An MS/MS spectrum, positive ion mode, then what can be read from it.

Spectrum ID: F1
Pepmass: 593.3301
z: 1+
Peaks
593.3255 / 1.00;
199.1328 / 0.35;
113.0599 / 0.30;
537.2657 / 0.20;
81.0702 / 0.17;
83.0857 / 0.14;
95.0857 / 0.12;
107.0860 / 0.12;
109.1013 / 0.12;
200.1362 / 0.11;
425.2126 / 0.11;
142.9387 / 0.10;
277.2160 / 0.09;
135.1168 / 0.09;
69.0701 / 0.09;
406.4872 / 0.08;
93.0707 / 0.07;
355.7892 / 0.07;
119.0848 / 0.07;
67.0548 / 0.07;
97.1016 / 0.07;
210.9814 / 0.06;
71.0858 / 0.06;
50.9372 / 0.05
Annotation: By mass alone: 135.1168 C10H15+, 113.0599 C6H9O2+, 109.1013 C8H13+, 107.0860 C8H11+, 97.1016 C7H13+, 95.0857 C7H11+, 83.0857 C6H11+, 81.0702 C6H9+, 71.0858 C5H11+, 69.0701 C5H9+, 67.0548 C5H7+. Formula: undetermined. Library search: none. Eluted at 410 s.

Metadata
Source: Homo sapiens
Mass spectrometer: Q Exactive
Study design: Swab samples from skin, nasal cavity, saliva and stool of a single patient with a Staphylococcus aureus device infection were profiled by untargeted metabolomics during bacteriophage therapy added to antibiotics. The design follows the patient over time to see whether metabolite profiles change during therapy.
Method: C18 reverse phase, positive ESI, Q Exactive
Clinical group: Staphylococcus aureus device infection
Material: saliva swab
Extract: methanol-water (4:1)
Treatment: bacteriophage therapy with antibiotics
Time: day 25
Title: Bacteriophage
